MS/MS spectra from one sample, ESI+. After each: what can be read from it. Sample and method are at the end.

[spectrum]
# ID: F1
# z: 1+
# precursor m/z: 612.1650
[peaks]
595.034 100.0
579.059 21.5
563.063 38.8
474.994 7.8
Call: Likely siloxane background ion. A better scan would help confirm this. RT 839 s.

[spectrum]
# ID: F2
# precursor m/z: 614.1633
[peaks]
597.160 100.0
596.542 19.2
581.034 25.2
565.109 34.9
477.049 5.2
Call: Likely siloxane background ion. A better scan would help confirm this. RT 842 s.

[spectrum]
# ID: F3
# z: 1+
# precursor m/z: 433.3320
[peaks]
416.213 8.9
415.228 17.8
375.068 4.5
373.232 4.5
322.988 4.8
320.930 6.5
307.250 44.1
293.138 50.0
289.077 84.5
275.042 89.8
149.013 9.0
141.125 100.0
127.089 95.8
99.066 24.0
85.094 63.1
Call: Ion formula probably C27H45O4+. A better scan would help confirm this. Much of the strong signal is not assigned to this ion. RT 839 s.

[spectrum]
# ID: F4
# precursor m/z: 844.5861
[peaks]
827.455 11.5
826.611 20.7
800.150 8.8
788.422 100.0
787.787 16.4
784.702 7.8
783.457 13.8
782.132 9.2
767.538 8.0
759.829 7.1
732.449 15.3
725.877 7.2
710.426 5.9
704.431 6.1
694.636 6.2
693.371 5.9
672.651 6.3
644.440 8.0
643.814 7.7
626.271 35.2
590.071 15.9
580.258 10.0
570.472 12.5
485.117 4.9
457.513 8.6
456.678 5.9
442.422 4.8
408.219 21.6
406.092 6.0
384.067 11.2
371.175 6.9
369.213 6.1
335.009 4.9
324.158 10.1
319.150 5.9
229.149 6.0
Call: Ion formula probably C49H83NO8P+. Much of the strong signal is not assigned to this ion. RT 853 s.

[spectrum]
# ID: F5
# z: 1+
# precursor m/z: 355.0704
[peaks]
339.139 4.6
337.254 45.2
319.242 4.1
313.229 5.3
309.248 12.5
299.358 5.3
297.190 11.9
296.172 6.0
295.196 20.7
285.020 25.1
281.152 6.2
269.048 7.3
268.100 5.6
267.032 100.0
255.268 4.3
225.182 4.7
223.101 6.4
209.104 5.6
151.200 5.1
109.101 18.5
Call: Likely siloxane background ion. A better scan would help confirm this. RT 832 s.

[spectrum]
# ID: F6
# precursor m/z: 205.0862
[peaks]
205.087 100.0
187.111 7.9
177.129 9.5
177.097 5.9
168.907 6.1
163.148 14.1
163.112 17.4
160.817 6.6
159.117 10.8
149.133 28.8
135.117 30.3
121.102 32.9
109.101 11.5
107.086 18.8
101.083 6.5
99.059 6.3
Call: Ion formula C12H13O3+; adduct and structure open. A better scan would help confirm this. RT 832 s.

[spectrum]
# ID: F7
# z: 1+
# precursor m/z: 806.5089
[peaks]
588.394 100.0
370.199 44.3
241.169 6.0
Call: Likely formula C48H69N3O6 ([M+Na]+, ion C48H69N3NaO6+). Class: Benzene and substituted derivatives. A better scan would help confirm this. RT 851 s.
Possible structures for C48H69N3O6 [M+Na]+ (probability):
Irganox 3114, CC(C)(C)c1cc(Cn2c(=O)n(Cc3cc(C(C)(C)C)c(O)c(C(C)(C)C)c3)c(=O)n(Cc3cc(C(C)(C)C)c(O)c(C(C)(C)C)c3)c2=O)cc(C(C)(C)C)c1O 0.30
none of these 0.70
Peak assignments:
241.169: C14H22N2Na+

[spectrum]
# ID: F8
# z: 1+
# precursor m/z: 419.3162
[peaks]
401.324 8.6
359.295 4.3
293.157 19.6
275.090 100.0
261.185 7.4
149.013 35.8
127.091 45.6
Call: Ion formula probably C26H43O4+. A better scan would help confirm this. Much of the strong signal is not assigned to this ion. RT 849 s.

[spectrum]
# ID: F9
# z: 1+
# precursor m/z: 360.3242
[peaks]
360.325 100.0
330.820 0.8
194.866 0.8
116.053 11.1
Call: Ion formula C22H43NNaO+; adduct and structure open. Another ion of the same compound would help confirm this. RT 835 s.

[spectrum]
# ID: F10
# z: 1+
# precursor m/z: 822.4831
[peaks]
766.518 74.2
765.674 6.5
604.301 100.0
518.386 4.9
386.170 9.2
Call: Ion formula probably C48H69KN3O6+. Another ion of the same compound would help confirm this. RT 853 s.

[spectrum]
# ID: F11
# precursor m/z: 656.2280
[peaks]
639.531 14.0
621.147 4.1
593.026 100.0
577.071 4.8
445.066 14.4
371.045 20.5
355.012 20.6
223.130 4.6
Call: Likely siloxane background ion. A better scan would help confirm this. RT 845 s.

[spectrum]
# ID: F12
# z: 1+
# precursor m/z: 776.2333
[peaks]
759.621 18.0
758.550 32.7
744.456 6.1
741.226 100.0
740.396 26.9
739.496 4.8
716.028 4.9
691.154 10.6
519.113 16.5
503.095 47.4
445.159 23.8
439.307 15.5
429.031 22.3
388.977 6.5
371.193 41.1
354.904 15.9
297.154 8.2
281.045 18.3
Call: Likely siloxane background ion. A better scan would help confirm this. RT 834 s.

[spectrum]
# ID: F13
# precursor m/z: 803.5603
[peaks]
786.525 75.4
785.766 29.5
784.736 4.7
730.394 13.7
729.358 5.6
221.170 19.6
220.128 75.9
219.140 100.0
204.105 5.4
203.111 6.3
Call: Ion formula probably C48H73N4O6+. The selected precursor is its M+2 isotope peak. RT 852 s.

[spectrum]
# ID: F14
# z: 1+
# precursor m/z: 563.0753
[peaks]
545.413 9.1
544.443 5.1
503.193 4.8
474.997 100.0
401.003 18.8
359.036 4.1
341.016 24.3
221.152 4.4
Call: Likely siloxane background ion. A better scan would help confirm this. RT 842 s.

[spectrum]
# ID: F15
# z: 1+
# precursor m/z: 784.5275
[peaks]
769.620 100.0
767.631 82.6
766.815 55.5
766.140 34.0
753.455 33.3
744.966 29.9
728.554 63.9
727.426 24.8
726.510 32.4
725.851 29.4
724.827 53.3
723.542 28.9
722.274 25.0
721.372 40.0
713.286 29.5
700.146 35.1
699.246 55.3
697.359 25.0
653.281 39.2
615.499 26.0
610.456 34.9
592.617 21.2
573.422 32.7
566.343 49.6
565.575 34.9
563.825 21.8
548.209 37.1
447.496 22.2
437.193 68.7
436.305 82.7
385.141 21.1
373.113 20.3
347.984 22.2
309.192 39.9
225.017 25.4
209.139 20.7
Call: Ion formula probably C48H70N3O6+. Another ion of the same compound would help confirm this. RT 855 s.

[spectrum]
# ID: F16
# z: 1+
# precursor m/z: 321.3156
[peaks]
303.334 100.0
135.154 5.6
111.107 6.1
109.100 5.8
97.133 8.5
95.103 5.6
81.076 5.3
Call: Ion formula probably C22H41O+. Another ion of the same compound would help confirm this. Much of the strong signal is not assigned to this ion. RT 835 s.

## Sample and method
Acquired on: LTQ Velos ETD
Method: lipidomics LC-MS/MS positive mode
Run type: pooled QC
Study: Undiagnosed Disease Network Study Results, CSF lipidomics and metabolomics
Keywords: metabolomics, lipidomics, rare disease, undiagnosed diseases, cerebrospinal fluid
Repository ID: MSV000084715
